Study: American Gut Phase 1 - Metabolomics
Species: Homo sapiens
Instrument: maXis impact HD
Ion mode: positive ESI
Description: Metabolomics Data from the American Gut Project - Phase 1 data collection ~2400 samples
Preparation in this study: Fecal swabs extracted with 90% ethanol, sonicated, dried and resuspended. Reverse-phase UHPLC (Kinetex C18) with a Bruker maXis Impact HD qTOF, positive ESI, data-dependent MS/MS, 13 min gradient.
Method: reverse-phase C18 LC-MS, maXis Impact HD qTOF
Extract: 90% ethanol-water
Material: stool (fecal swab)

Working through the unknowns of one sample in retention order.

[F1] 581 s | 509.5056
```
• 90.003 = 6
• 177.118 = 8
• 225.227 = 7
• 226.210 = 8
• 243.223 = 5
• 253.262 = 10
• 254.247 = 59 "C16H32NO+"
• 266.283 = 6 "C18H36N+"
• 271.227 = 6
• 271.275 = 30 "C16H35N2O+"
• 281.299 = 9
• 282.228 = 5
• 282.281 = 41 "C18H36NO+"
• 283.268 = 12
• 299.306 = 25 "C18H39N2O+"
• 300.304 = 9
• 421.294 = 5
• 492.493 = 6
• 493.535 = 6
• 506.349 = 7
• 507.337 = 11
• 509.508 = 100 "precursor"
```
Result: Tentative composition C32H65N2O2+. This scan alone may not settle the call. Estimated probability 0.77.
Candidates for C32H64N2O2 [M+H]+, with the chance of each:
- N-[2-(tetradecanoylamino)ethyl]hexadecanamide, CCCCCCCCCCCCCCCC(=O)NCCNC(=O)CCCCCCCCCCCCC: 0.11
- N-[4-(tetradecanoylamino)butyl]tetradecanamide, CCCCCCCCCCCCCC(=O)NCCCCNC(=O)CCCCCCCCCCCCC: 0.03
- something else: 0.86

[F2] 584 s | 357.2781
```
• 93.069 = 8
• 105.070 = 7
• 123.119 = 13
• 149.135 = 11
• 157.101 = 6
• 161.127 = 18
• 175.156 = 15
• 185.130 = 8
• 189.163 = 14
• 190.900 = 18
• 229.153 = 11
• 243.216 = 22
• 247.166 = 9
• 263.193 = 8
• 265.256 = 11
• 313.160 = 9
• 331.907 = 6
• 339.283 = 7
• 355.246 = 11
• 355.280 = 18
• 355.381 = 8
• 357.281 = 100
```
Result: Composition C24H37O2+; not identified further. This scan alone may not settle the call.

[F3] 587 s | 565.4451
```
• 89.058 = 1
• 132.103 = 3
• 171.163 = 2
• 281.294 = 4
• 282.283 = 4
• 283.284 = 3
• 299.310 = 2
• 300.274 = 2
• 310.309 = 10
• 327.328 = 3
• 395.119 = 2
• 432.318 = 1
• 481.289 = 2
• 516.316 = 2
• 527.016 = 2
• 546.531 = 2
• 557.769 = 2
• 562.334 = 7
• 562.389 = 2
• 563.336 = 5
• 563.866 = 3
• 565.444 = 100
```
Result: Tentative composition C32H62NaO6+. This ion alone may not settle the call.

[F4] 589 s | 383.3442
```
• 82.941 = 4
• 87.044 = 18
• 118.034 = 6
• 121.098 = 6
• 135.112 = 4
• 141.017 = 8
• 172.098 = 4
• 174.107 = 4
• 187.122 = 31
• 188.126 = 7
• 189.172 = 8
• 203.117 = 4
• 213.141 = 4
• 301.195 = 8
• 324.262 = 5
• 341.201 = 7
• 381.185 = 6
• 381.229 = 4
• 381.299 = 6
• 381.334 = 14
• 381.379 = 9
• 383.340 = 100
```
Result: Tentative composition C26H43N2+. This scan alone may not settle the call.

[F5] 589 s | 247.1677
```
• 80.947 = 8
• 83.059 = 6
• 94.066 = 5 "C6H8N+"
• 107.063 = 5
• 124.087 = 100 "C6H10N3+"
• 125.089 = 12
• 149.089 = 8
• 158.021 = 6
• 189.113 = 6 "C10H13N4+ (C2H6N2 lost)"
• 204.078 = 5
• 206.988 = 5
• 247.171 = 10
```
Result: Composition C12H19N6+; not identified further. This scan alone may not settle the call. Estimated probability 0.90.

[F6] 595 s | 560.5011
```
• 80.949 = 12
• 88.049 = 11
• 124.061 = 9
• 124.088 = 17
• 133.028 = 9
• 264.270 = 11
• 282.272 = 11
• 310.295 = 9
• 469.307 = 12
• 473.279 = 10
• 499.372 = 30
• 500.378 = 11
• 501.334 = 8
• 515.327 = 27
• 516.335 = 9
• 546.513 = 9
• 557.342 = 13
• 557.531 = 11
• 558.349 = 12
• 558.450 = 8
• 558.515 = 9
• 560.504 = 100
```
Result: Composition C36H66NO3+; not identified further. This scan alone may not settle the call.

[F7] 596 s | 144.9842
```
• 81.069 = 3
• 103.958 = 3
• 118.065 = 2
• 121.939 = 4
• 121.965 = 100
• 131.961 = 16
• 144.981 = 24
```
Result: Reads as inorganic or metal-containing ion. This scan alone may not settle the call. Estimated probability 0.55.

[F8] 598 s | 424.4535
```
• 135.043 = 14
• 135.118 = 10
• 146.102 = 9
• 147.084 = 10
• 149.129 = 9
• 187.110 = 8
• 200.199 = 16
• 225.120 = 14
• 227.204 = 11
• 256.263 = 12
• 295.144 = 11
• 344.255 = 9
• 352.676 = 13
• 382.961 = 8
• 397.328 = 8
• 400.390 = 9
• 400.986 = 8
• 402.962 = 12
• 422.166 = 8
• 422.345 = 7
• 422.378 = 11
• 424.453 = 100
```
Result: Tentative composition C28H58NO+. This scan alone may not settle the call.

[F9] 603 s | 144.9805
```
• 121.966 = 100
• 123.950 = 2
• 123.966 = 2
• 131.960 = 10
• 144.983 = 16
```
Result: Reads as inorganic or metal-containing ion. Estimated probability 0.80.

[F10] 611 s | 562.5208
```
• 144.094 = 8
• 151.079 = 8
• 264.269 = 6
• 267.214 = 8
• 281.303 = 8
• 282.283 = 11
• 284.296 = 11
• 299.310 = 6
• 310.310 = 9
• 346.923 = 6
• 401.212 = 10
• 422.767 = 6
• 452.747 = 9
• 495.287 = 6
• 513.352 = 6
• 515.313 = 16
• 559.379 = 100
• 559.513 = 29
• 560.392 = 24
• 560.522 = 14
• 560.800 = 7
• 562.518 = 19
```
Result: Tentative composition C36H68NO3+. This scan alone may not settle the call.

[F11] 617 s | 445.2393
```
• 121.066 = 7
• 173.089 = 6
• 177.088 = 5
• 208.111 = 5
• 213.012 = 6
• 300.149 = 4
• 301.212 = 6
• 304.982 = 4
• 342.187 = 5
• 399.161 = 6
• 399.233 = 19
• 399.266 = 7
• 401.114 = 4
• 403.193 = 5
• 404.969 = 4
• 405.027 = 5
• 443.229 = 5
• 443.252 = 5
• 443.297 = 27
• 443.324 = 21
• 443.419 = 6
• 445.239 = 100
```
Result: Neutral losses: C3H6 to 403.193, CH2O2 to 399.233.

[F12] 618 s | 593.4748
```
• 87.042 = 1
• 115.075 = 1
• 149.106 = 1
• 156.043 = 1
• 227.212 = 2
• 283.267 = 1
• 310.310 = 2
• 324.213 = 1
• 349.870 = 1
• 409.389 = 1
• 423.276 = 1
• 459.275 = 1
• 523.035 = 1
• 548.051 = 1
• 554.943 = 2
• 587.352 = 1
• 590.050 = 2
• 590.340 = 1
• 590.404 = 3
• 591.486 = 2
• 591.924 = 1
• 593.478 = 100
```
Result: Tentative composition C36H65O6+. This scan alone may not settle the call.

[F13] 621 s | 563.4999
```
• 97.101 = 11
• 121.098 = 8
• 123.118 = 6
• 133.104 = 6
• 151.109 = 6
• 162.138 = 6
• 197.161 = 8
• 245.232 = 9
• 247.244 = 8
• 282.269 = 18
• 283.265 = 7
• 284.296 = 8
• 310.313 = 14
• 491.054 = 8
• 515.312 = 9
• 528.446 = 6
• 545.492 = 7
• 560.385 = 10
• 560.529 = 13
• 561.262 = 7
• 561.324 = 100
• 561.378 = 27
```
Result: Tentative composition C36H67O4+. This scan alone may not settle the call. Much of the strong signal is not assigned to this ion.

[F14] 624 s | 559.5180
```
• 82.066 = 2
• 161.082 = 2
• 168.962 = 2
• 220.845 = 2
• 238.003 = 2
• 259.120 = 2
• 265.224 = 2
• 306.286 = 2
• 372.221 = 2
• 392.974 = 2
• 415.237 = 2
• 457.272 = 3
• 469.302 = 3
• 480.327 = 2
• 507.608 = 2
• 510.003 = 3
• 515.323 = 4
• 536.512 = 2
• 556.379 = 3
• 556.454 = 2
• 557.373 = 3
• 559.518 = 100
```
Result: Tentative composition C34H68N2NaO2+. This ion alone may not settle the call.

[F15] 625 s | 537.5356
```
• 199.149 = 2
• 233.032 = 2
• 254.247 = 2
• 281.297 = 13 "C18H37N2+"
• 282.279 = 100 "C18H36NO+"
• 283.282 = 22
• 299.307 = 29 "C18H39N2O+"
• 300.310 = 3
• 479.312 = 3
• 501.274 = 2
• 537.533 = 52 "precursor"
```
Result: Tentatively N-[2-(hexadecanoylamino)ethyl]hexadecanamide, CCCCCCCCCCCCCCCC(=O)NCCNC(=O)CCCCCCCCCCCCCCC or a related isomer (C34H68N2O2, [M+H]+). Class: Fatty Acyls. Estimated probability 0.66.
Candidates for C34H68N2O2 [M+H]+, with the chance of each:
- N-[2-(hexadecanoylamino)ethyl]hexadecanamide, CCCCCCCCCCCCCCCC(=O)NCCNC(=O)CCCCCCCCCCCCCCC: 0.66
- something else: 0.34

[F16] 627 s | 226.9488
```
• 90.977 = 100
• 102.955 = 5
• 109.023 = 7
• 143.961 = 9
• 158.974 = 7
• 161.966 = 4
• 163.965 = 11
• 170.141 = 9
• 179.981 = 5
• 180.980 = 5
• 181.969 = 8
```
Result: Reads as inorganic or metal-containing ion. This scan alone may not settle the call. Estimated probability 0.77.

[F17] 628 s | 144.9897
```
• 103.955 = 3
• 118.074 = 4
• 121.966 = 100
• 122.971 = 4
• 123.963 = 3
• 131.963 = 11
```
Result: Reads as inorganic or metal-containing ion. Estimated probability 0.80.
